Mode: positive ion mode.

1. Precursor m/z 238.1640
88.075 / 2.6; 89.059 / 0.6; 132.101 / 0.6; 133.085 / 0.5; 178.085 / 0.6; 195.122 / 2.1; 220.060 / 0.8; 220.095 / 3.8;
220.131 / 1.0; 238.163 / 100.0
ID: Ion formula C10H24NO5+; adduct and structure open. Class: Organooxygen compounds. Confidence 0.99. tR 62 s.
Fragment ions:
- 88.075: C4H10NO+
- 89.059: C4H9O2+
- 132.101: C6H14NO2+
- 133.085: C6H13O3+
- 195.122: C8H19O5+ (C2H5N lost)
- 238.163: precursor

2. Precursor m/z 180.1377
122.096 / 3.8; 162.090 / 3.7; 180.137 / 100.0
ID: Best ion formula, uncertain: C11H18NO+. Confidence 0.76. tR 63 s.
Fragment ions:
- 122.096: C8H12N+ (C3H6O lost)
- 180.137: precursor

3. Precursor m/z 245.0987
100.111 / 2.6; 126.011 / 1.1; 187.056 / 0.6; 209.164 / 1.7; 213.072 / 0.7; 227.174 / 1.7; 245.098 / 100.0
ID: Best ion formula, uncertain: C9H18NaO6+. This ion alone may not settle the call. tR 101 s.

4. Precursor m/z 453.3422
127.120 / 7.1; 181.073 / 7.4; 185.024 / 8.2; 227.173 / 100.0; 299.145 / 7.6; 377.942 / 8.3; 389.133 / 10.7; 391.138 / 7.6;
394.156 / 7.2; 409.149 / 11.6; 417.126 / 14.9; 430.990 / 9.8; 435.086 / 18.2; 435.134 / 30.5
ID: Best ion formula, uncertain: C24H45N4O4+. This scan alone may not settle the call. Confidence 0.90. tR 134 s.
Fragment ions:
- 227.173: C12H23N2O2+

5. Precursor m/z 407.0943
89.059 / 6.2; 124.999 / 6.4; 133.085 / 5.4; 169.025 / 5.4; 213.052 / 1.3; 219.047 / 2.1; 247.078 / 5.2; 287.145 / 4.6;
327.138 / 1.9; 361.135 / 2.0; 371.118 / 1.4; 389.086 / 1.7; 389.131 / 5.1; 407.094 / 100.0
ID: Losses from the precursor: HCl to 371.118, SO3 to 327.138. By mass alone: 133.085 C6H13O3+, 89.059 C4H9O2+. Possible markers: 133.085 (polyethylene glycol unit), 89.059 (polyethylene glycol unit). No formula scored well. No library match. tR 138 s.

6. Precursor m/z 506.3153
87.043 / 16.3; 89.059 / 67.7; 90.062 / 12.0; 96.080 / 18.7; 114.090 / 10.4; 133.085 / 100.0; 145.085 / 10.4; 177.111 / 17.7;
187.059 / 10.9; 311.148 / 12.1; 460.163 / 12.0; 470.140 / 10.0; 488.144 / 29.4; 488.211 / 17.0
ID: Best ion formula, uncertain: C21H48NO12+. Confidence 0.58. tR 213 s.
Fragment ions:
- 87.043: C4H7O2+
- 89.059: C4H9O2+
- 133.085: C6H13O3+
- 145.085: C7H13O3+
- 177.111: C8H17O4+
- 187.059: C8H11O5+
Ranked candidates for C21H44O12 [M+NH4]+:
- OCCOCCOCC(COCCOCCO)(COCCOCCO)COCCOCCO: 43%
- none of these: 57%

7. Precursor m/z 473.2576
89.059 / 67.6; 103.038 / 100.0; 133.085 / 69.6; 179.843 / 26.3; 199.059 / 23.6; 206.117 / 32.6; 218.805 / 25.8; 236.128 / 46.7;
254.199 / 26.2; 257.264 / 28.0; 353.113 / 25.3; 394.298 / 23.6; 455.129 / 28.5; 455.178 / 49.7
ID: Best ion formula, uncertain: C20H41O12+. This scan alone may not settle the call. tR 223 s.

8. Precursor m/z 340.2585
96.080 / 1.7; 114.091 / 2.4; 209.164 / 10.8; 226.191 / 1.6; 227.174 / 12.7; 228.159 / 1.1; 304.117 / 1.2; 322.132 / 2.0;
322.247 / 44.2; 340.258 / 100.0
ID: Likely O=C1CCCCCNC(=O)CCCCCNC(=O)CCCCCN1 (C18H33N3O3, [M+H]+). Confidence 0.74. tR 238 s.
Fragment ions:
- 114.091: C6H12NO+
- 209.164: C12H21N2O+
- 227.174: C12H23N2O2+
- 322.247: C18H32N3O2+ (H2O lost)
- 340.258: precursor
Ranked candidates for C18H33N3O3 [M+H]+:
- O=C1CCCCCNC(=O)CCCCCNC(=O)CCCCCN1: 74%
- none of these: 26%

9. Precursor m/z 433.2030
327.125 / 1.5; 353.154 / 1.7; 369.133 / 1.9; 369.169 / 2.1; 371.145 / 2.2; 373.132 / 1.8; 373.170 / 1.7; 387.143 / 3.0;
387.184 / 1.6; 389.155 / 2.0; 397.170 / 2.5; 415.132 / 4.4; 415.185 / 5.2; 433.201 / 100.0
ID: Best ion formula, uncertain: C18H34NaO10+. This ion alone may not settle the call. tR 254 s.

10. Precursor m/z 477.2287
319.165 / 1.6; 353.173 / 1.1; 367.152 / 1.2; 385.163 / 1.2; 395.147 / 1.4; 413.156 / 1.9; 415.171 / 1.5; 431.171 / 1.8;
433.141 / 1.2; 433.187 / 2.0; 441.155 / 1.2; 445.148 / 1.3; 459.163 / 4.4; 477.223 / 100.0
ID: No formula scored well. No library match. tR 265 s.

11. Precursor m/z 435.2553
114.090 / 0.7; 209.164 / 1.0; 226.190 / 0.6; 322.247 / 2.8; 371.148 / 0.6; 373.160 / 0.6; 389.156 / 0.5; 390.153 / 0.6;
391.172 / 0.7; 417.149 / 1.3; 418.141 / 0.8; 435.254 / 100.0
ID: Ion formula C19H40NaO9+; adduct and structure open. This ion alone may not settle the call. tR 269 s.

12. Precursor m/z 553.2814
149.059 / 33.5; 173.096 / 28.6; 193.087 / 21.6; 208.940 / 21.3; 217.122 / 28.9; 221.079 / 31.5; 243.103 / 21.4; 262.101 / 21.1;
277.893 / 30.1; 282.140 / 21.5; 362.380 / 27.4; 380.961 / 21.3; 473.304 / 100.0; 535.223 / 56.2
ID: Ion formula C23H46NaO13+; adduct and structure open. This ion alone may not settle the call. tR 270 s.

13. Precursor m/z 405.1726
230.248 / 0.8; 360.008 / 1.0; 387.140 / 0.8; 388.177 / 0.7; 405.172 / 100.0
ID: Ion formula C16H30NaO10+; adduct and structure open. This ion alone may not settle the call. tR 271 s.

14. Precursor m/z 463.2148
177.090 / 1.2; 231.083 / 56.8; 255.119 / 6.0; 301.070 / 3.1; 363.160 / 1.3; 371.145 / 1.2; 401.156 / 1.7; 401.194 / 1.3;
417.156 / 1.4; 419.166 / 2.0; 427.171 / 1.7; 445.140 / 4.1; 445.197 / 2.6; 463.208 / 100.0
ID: Tentative formulas, best first: C26H31N4O2S+ (score 0.32, explains 63%). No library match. tR 272 s.

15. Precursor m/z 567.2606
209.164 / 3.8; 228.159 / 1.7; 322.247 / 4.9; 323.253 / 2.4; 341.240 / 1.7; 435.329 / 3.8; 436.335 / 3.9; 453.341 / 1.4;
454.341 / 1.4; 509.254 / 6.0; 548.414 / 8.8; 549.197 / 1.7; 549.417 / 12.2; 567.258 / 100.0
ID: Ion formula C23H44NaO14+; adduct and structure open. This ion alone may not settle the call. tR 274 s.

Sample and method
Source given for the study: environmental samples
MS platform: LTQ Orbitrap Elite
Material: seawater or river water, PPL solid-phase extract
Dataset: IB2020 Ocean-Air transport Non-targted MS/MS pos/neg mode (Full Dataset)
